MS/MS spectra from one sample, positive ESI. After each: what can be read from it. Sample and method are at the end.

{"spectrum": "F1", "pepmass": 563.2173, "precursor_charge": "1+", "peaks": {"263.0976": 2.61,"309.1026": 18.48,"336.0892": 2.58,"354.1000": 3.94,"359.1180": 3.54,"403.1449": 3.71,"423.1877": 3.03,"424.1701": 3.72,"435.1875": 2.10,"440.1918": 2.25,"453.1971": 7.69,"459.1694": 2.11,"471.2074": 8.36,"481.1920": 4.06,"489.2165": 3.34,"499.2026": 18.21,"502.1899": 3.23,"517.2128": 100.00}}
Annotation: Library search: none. Tentative formulas, best first: C20H36N4NaO13+, score 0.24; C26H35N4O8S+, score 0.12. Mass differences fit CH2O2 to 517.2128, CH2O2 + H2O to 499.2026. RT = 299 s

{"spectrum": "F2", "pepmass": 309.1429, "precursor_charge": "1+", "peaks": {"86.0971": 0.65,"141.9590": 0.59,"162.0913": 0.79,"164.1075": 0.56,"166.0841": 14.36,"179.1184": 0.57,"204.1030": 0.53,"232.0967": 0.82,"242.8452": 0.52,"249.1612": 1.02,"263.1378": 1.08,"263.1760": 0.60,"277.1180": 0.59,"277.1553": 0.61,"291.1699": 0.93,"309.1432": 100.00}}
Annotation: Ion formula probably C13H22N2NaO5+. This ion alone may not settle the call. (p = 0.52). RT = 300 s.
Peaks:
  86.0971 C5H12N+
  162.0913 C10H12NO+
  166.0841 C7H13NNaO2+
  232.0967 C13H14NO3+
  263.1378 C12H20N2NaO3+
  309.1432 precursor

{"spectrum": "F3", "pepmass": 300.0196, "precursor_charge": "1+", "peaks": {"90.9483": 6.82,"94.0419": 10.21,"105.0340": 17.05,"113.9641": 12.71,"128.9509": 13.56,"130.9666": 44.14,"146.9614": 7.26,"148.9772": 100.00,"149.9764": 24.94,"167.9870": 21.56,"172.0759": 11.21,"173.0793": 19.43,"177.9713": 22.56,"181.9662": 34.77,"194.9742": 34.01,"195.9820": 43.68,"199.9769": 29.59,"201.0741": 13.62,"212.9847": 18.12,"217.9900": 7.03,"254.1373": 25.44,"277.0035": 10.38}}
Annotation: Reads as inorganic or metal-containing ion. (p = 0.80). RT = 300 s

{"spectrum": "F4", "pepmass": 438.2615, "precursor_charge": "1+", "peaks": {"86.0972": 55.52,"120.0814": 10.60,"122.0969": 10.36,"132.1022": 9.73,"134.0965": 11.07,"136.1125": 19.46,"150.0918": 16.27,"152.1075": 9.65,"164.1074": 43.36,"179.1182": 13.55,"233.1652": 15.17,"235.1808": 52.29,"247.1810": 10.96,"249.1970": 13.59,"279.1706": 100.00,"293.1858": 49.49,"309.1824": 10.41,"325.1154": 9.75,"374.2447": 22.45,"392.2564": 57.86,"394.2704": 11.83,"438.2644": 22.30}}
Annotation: Likely formula C22H35N3O6 ([M+H]+, ion C22H36N3O6+). (p = 0.80). RT = 302 s.
Peaks:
  86.0972 C5H12N+
  120.0814 C8H10N+
  122.0969 C8H12N+
  132.1022 C6H14NO2+
  134.0965 C9H12N+
  136.1125 C9H14N+
  150.0918 C9H12NO+
  152.1075 C9H14NO+
  164.1074 C10H14NO+
  179.1182 C10H15N2O+
  233.1652 C14H21N2O+
  235.1808 C14H23N2O+
  247.1810 C15H23N2O+
  249.1970 C15H25N2O+
  279.1706 C15H23N2O3+
  293.1858 C16H25N2O3+
  309.1824 C16H25N2O4+
  374.2447 C21H32N3O3+
  392.2564 C21H34N3O4+
  394.2704 C21H36N3O4+
  438.2644 precursor

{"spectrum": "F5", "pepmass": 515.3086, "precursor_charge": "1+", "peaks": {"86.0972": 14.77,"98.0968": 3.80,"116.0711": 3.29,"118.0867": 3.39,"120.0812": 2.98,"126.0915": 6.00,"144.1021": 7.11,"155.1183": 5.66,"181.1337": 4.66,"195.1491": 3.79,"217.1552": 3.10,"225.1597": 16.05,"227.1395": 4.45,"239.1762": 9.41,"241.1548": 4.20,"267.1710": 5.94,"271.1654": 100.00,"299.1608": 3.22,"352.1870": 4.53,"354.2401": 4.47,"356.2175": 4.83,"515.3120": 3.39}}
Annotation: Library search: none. Formula: undetermined. Fragments with one fitting formula: 155.1183 C8H15N2O+, 144.1021 C7H14NO2+, 126.0915 C7H12NO+, 86.0972 C5H12N+. RT = 302 s

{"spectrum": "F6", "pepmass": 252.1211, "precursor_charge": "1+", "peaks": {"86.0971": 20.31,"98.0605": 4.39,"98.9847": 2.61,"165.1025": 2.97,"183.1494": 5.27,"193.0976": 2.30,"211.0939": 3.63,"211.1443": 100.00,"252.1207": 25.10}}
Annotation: Composition C11H19NNaO4+; not identified further. This ion alone may not settle the call. Some main peaks are unassigned, so the spectrum may be mixed. RT = 303 s

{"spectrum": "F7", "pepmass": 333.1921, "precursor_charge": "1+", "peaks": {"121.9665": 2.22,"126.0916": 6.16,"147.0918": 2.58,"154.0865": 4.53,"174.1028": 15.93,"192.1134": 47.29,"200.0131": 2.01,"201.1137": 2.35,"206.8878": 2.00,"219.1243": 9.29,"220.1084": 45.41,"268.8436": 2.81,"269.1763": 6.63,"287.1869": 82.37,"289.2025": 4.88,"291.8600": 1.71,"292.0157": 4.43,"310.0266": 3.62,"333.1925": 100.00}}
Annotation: Likely formula C17H24N4O3 ([M+H]+, ion C17H25N4O3+). (p = 0.87). RT = 303 s.
Peaks:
  126.0916 C7H12NO+
  154.0865 C8H12NO2+
  174.1028 C10H12N3+
  192.1134 C10H14N3O+
  219.1243 C11H15N4O+
  220.1084 C11H14N3O2+
  269.1763 C16H21N4+
  287.1869 C16H23N4O+
  289.2025 C16H25N4O+
  333.1925 precursor

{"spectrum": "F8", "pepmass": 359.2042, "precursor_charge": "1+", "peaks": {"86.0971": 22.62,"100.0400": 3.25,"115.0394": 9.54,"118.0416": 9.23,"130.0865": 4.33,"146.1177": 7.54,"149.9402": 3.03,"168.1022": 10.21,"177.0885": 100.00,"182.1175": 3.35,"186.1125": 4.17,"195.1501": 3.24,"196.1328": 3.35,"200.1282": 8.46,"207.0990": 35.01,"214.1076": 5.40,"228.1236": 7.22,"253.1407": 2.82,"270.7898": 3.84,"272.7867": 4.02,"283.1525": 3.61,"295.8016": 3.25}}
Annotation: Ion formula probably C14H27N6O5+. This ion alone may not settle the call. (p = 0.50). RT = 304 s.
Peaks:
  86.0971 C5H12N+
  115.0394 C5H7O3+
  130.0865 C6H12NO2+
  146.1177 C7H16NO2+
  168.1022 C9H14NO2+
  177.0885 C7H9N6+
  186.1125 C9H16NO3+
  200.1282 C10H18NO3+
  214.1076 C10H16NO4+
  228.1236 C11H18NO4+

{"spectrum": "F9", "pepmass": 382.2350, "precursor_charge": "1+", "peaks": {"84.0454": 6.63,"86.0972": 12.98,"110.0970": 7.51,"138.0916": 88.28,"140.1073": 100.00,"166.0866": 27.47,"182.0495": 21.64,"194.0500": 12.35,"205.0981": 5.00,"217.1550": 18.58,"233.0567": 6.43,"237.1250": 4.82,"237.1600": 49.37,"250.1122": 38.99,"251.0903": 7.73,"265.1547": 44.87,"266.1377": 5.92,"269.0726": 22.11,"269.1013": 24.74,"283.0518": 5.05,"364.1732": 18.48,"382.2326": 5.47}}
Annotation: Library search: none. Tentative formulas, best first: C19H32N3O5+, score 0.18. Fragments with one fitting formula: 140.1073 C8H14NO+, 138.0916 C8H12NO+, 110.0970 C7H12N+, 86.0972 C5H12N+. RT = 304 s

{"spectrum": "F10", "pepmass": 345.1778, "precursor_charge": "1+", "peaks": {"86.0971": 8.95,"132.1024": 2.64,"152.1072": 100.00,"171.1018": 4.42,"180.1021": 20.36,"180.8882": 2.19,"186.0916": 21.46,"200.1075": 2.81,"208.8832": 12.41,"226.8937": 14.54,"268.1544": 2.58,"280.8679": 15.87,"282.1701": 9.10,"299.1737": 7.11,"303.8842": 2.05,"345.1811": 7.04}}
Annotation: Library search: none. Formula: undetermined. Fragments with one fitting formula: 152.1072 C9H14NO+, 86.0971 C5H12N+. RT = 304 s

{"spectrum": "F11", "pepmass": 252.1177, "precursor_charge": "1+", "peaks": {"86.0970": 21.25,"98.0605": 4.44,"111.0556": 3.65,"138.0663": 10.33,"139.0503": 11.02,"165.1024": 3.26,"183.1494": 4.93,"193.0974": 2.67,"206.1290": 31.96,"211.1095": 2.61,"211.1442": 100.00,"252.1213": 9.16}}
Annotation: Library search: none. Formula: undetermined. Fragments with one fitting formula: 138.0663 C6H8N3O+, 86.0970 C5H12N+. Commonly read as 86.0970 (leucine or isoleucine immonium), though other structures fit. RT = 306 s

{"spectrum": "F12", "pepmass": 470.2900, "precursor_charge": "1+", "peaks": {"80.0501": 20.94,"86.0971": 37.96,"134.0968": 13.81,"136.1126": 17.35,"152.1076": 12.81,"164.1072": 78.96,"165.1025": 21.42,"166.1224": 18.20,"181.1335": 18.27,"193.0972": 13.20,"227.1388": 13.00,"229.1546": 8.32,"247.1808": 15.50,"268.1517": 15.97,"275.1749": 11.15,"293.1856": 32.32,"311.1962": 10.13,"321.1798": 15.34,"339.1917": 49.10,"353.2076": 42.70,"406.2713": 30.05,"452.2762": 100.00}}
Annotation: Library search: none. Formula: undetermined. Fragments with one fitting formula: 165.1025 C9H13N2O+, 164.1072 C10H14NO+, 152.1076 C9H14NO+, 136.1126 C9H14N+, 134.0968 C9H12N+, 86.0971 C5H12N+, 80.0501 C5H6N+. Commonly read as 86.0971 (leucine or isoleucine immonium), though other structures fit. RT = 307 s

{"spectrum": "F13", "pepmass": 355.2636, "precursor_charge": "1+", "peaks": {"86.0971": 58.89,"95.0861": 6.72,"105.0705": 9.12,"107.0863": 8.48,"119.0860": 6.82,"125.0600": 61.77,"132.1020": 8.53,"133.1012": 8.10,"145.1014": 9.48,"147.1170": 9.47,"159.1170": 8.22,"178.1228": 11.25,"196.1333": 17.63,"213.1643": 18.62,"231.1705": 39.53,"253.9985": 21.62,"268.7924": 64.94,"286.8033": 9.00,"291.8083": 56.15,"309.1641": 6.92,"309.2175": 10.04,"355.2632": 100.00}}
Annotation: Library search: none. Formula: undetermined. Fragments with one fitting formula: 159.1170 C12H15+, 147.1170 C11H15+, 145.1014 C11H13+, 133.1012 C10H13+, 132.1020 C6H14NO2+, 125.0600 C7H9O2+, 119.0860 C9H11+, 107.0863 C8H11+, 105.0705 C8H9+, 95.0861 C7H11+, 86.0971 C5H12N+. Commonly read as 86.0971 (leucine or isoleucine immonium), though other structures fit. RT = 308 s

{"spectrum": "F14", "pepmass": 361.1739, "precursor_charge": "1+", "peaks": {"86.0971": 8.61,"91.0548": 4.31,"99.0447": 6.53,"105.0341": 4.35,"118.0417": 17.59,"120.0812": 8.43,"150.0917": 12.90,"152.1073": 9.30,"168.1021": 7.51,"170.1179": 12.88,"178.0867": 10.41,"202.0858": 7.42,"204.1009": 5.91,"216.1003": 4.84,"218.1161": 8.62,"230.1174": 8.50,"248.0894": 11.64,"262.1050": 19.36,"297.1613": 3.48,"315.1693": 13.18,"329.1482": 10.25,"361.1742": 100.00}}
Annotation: Likely formula C17H26N2O5 ([M+Na]+, ion C17H26N2NaO5+). This ion alone may not settle the call. (p = 0.77). RT = 309 s.
Peaks:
  86.0971 C5H12N+
  91.0548 C7H7+
  99.0447 C5H7O2+
  105.0341 C7H5O+
  118.0417 C8H6O+•
  120.0812 C8H10N+
  150.0917 C9H12NO+
  152.1073 C9H14NO+
  168.1021 C9H14NO2+
  170.1179 C9H16NO2+
  178.0867 C10H12NO2+
  202.0858 C12H12NO2+
  216.1003 C11H15NNaO2+
  218.1161 C11H17NNaO2+
  230.1174 C14H16NO2+
  248.0894 C11H15NNaO4+
  262.1050 C12H17NNaO4+
  315.1693 C16H24N2NaO3+
  329.1482 C16H22N2NaO4+
  361.1742 precursor

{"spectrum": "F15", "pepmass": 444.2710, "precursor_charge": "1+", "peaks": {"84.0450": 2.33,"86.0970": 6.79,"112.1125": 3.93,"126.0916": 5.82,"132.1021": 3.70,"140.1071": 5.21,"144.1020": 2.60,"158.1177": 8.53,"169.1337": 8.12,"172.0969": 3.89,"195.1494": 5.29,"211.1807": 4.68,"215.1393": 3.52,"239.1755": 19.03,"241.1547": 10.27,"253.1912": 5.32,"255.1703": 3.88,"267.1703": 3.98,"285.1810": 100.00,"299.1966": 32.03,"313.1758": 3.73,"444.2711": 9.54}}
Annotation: Likely formula C21H37N3O7 ([M+H]+, ion C21H38N3O7+). Class: Carboxylic acids and derivatives. (p = 0.87). RT = 309 s.
Peaks:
  86.0970 C5H12N+
  126.0916 C7H12NO+
  140.1071 C8H14NO+
  158.1177 C8H16NO2+
  169.1337 C9H17N2O+
  195.1494 C11H19N2O+
  211.1807 C12H23N2O+
  239.1755 C13H23N2O2+
  241.1547 C12H21N2O3+
  253.1912 C14H25N2O2+
  285.1810 C14H25N2O4+
  299.1966 C15H27N2O4+
  444.2711 precursor

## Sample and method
Source: Alteromonas
Acquired on: Q Exactive
Sample: method: native ESI with post-column iron addition; extract: PPL SPE, acidified to pH 2; medium: iron-supplemented medium; genotype: wild type
Study: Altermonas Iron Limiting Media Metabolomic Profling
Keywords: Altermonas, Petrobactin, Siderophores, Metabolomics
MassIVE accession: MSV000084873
